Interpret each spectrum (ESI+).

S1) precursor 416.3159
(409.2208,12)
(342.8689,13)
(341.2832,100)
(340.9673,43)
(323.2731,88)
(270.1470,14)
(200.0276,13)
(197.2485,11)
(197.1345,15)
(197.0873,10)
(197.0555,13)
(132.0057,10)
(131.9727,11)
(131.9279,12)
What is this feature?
Ion formula C26H42NO3+; adduct and structure open. Retention time: 562 s.

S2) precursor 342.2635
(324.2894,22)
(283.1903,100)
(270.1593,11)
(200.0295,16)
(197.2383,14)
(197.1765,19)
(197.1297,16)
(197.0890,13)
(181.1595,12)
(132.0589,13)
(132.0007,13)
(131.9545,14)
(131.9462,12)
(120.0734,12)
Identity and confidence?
Ion formula C19H36NO4+; adduct and structure open. Retention time: 535 s.

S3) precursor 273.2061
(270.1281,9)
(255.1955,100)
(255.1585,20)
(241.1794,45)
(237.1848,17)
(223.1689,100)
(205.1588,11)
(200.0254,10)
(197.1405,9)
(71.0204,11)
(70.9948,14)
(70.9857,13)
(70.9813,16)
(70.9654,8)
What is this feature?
Best ion formula, uncertain: C15H29O4+. This scan alone may not settle the call. Retention time: 492 s.
Annotated peaks: 205.1588 = C14H21O+ (CH8O3 lost); 223.1689 = C14H23O2+ (CH6O2 lost); 237.1848 = C15H25O2+ (2 H2O lost); 241.1794 = C14H25O3+ (CH4O lost); 255.1955 = C15H27O3+ (H2O lost)
Candidates for C15H28O4 [M+H]+, with the chance of each: 14-methoxy-14-oxotetradecanoic acid, COC(=O)CCCCCCCCCCCCC(=O)O (0.24); CCCC(O)C(C)C1CCC(C(CC)C(=O)OC)O1 (0.05); other (0.71)

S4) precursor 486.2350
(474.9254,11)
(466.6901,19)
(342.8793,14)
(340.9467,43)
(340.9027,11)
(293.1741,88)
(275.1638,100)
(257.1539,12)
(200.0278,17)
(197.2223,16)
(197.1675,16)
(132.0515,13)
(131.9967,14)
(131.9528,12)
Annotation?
Best ion formula, uncertain: C23H36NO10+. This scan alone may not settle the call. Retention time: 468 s.
Annotated peaks: 257.1539 = C17H21O2+; 275.1638 = C17H23O3+; 293.1741 = C17H25O4+

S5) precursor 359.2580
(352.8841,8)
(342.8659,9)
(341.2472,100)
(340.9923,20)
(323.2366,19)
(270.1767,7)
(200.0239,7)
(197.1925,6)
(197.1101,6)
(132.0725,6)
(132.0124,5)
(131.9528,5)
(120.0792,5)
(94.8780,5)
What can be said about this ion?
Likely formula C23H34O3 ([M+H]+, ion C23H35O3+). Retention time: 527 s.
Annotated peaks: 323.2366 = C23H31O+ (2 H2O lost); 341.2472 = C23H33O2+ (H2O lost)

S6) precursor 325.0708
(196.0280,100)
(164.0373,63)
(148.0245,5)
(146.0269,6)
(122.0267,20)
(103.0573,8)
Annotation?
Losses from the precursor: C5H7NO3 to 196.0280. No formula scored well. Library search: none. Retention time: 453 s.

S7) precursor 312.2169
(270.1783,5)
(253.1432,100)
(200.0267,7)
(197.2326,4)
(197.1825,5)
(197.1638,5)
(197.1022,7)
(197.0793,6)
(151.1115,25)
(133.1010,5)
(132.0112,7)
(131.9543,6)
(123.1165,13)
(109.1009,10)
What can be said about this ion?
Best ion formula, uncertain: C17H30NO4+. This scan alone may not settle the call. Retention time: 446 s.
Annotated peaks: 109.1009 = C8H13+; 123.1165 = C9H15+; 133.1010 = C10H13+; 151.1115 = C10H15O+; 253.1432 = C14H21O4+ (C3H9N lost)

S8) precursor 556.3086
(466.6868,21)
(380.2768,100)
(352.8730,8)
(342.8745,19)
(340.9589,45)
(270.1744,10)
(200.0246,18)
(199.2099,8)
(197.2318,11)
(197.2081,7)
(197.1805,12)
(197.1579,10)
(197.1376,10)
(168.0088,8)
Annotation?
Best ion formula, uncertain: C26H47NNaO10+. This ion alone may not settle the call. Much of the strong signal is not assigned to this ion. Retention time: 480 s.

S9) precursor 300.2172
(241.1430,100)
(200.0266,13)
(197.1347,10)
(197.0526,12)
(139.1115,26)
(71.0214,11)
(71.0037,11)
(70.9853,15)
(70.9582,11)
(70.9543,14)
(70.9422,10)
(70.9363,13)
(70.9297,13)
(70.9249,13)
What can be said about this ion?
Best ion formula, uncertain: C16H30NO4+. Much of the strong signal is not assigned to this ion. Retention time: 428 s.

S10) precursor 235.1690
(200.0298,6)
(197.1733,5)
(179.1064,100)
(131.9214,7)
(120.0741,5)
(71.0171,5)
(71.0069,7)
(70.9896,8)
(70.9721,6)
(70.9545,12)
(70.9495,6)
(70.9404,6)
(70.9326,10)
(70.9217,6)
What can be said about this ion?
Best ion formula, uncertain: C15H23O2+. Retention time: 637 s.
Annotated peaks: 179.1064 = C11H15O2+ (C4H8 lost)

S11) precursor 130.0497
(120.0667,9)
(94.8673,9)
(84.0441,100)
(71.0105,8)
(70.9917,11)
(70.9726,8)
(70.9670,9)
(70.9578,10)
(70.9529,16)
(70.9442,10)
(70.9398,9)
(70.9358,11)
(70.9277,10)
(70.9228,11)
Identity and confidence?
Likely formula C5H7NO3 ([M+H]+, ion C5H8NO3+). Likely class: Carboxylic acids and derivatives. Retention time: 437 s.
Annotated peaks: 84.0441 = C4H6NO+ (CH2O2 lost)
Candidates for C5H7NO3 [M+H]+, with the chance of each: Pyroglutamic acid, O=C1CCC(C(=O)O)N1 (0.09); 4-hydroxy-2,3-dihydro-1H-pyrrole-2-carboxylic acid, O=C(O)C1CC(O)=CN1 (0.09); 3,4-dihydro-2H-1,4-oxazine-3-carboxylic acid, O=C(O)C1COC=CN1 (0.09); other (0.73)

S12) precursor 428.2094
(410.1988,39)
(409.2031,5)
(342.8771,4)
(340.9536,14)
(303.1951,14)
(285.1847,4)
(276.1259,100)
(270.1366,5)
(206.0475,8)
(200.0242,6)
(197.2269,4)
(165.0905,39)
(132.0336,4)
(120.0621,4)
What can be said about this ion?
Likely formula C21H33NO6S ([M+H]+, ion C21H34NO6S+). Retention time: 493 s.
Annotated peaks: 165.0905 = C10H13O2+; 206.0475 = C7H12NO4S+; 270.1366 = C10H24NO5S+; 276.1259 = C12H22NO4S+; 285.1847 = C19H25O2+; 303.1951 = C19H27O3+; 410.1988 = C21H32NO5S+ (H2O lost)
Candidates for C21H33NO6S [M+H]+, with the chance of each: Cc1c(C)c2c(c(C)c1O)CCC(C)(CCCC(C)C(=O)NCCS(=O)(=O)O)O2 (in silico) (0.17); other (0.83)

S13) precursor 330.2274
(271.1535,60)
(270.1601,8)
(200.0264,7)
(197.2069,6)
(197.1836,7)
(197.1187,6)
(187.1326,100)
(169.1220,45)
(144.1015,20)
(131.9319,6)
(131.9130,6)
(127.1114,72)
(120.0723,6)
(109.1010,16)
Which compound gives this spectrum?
Tentatively the lipid CAR 10:1;O (C17H31NO5, [M+H]+). Retention time: 455 s.
Annotated peaks: 109.1010 = C8H13+; 127.1114 = C8H15O+; 144.1015 = C7H14NO2+; 169.1220 = C10H17O2+; 187.1326 = C10H19O3+; 271.1535 = C14H23O5+ (C3H9N lost)

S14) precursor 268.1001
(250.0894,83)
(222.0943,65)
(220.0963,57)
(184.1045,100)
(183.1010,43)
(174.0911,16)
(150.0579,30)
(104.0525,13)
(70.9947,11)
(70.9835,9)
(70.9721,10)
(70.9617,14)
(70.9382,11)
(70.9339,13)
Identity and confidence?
Best ion formula, uncertain: C13H18NO3S+. Retention time: 446 s.
Annotated peaks: 70.9947 = C3H3S+; 104.0525 = C4H10NS+; 150.0579 = C5H12NO2S+; 174.0911 = C11H12NO+ (C2H6O2S lost); 183.1010 = C10H15O3+ (C3H3NS lost); 220.0963 = C12H14NO3+ (CH4S lost); 222.0943 = C12H16NOS+ (CH2O2 lost); 250.0894 = C13H16NO2S+ (H2O lost)

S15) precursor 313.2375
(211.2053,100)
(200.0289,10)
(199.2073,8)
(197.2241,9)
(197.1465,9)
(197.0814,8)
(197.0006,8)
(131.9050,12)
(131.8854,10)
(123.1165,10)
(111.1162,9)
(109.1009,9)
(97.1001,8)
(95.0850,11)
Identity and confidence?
Best ion formula, uncertain: C18H33O4+. Retention time: 583 s.
Annotated peaks: 95.0850 = C7H11+; 97.1001 = C7H13+; 109.1009 = C8H13+; 111.1162 = C8H15+; 123.1165 = C9H15+; 211.2053 = C14H27O+

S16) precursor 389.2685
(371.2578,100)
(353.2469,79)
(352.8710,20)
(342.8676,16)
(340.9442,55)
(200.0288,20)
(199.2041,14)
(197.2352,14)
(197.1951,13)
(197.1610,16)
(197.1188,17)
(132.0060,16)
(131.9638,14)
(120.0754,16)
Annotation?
Likely formula C24H36O4 ([M+H]+, ion C24H37O4+). Retention time: 533 s.

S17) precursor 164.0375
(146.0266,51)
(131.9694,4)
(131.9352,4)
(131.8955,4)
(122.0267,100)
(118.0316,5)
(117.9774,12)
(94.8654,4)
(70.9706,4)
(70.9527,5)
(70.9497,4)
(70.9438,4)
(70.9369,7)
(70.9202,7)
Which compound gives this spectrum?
Likely formula C5H9NO3S ([M+H]+, ion C5H10NO3S+). This scan alone may not settle the call. Retention time: 453 s.
Annotated peaks: 118.0316 = C4H8NOS+ (CH2O2 lost); 122.0267 = C3H8NO2S+ (C2H2O lost); 146.0266 = C5H8NO2S+ (H2O lost)

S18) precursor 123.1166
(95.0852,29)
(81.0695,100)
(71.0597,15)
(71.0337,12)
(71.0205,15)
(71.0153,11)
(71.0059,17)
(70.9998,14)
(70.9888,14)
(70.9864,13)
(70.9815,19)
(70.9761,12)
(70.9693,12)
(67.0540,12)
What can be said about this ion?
Ion formula C9H15+; adduct and structure open. Much of the strong signal is not assigned to this ion. Retention time: 486 s.

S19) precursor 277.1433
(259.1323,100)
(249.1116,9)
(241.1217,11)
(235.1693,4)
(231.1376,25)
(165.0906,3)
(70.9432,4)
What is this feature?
Likely formula C16H20O4 ([M+H]+, ion C16H21O4+). Retention time: 576 s.
Annotated peaks: 231.1376 = C15H19O2+ (CH2O2 lost); 241.1217 = C16H17O2+ (2 H2O lost); 249.1116 = C14H17O4+ (C2H4 lost); 259.1323 = C16H19O3+ (H2O lost)

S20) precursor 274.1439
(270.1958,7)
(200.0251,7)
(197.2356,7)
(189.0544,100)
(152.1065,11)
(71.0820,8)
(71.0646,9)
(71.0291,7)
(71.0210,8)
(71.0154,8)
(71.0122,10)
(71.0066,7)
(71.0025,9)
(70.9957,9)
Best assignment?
Likely formula C16H19NO3 ([M+H]+, ion C16H20NO3+). Retention time: 481 s.
Annotated peaks: 71.0122 = C3H3O2+; 152.1065 = C9H14NO+; 189.0544 = C11H9O3+ (C5H11N lost)

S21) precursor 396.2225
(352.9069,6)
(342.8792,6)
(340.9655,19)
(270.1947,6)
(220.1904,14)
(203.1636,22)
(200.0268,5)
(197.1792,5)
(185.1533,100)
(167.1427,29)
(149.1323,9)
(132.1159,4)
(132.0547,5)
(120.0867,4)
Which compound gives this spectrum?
Likely formula C17H30O9 ([M+NH4]+, ion C17H34NO9+). Retention time: 498 s.
Annotated peaks: 149.1323 = C11H17+; 167.1427 = C11H19O+; 185.1533 = C11H21O2+; 203.1636 = C11H23O3+; 220.1904 = C11H26NO3+

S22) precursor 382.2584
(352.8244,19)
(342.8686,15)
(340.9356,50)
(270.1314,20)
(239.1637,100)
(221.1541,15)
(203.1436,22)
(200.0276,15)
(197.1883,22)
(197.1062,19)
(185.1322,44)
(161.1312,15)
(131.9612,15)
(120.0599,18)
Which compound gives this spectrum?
Best ion formula, uncertain: C21H36NO5+. Retention time: 438 s.

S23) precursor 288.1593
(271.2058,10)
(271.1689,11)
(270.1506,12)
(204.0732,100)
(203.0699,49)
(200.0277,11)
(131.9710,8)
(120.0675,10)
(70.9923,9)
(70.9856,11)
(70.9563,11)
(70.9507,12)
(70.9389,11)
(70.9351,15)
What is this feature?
Best ion formula, uncertain: C17H22NO3+. Much of the strong signal is not assigned to this ion. Retention time: 444 s.

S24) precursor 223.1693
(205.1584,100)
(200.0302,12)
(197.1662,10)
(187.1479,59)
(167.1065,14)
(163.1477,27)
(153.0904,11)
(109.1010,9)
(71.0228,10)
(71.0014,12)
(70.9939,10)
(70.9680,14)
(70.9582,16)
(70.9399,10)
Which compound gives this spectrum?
Likely formula C14H22O2 ([M+H]+, ion C14H23O2+). Retention time: 536 s.
Annotated peaks: 109.1010 = C8H13+; 153.0904 = C9H13O2+ (C5H10 lost); 163.1477 = C12H19+ (C2H4O2 lost); 167.1065 = C10H15O2+ (C4H8 lost); 187.1479 = C14H19+ (2 H2O lost); 205.1584 = C14H21O+ (H2O lost)

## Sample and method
Source: Homo sapiens
MS platform: LTQ Orbitrap
Treatment: blueberry (Vaccinium corymbosum) supplement
Method: positive ionization, DDA, LTQ Orbitrap
Material: urine
Time: 24 h
Title: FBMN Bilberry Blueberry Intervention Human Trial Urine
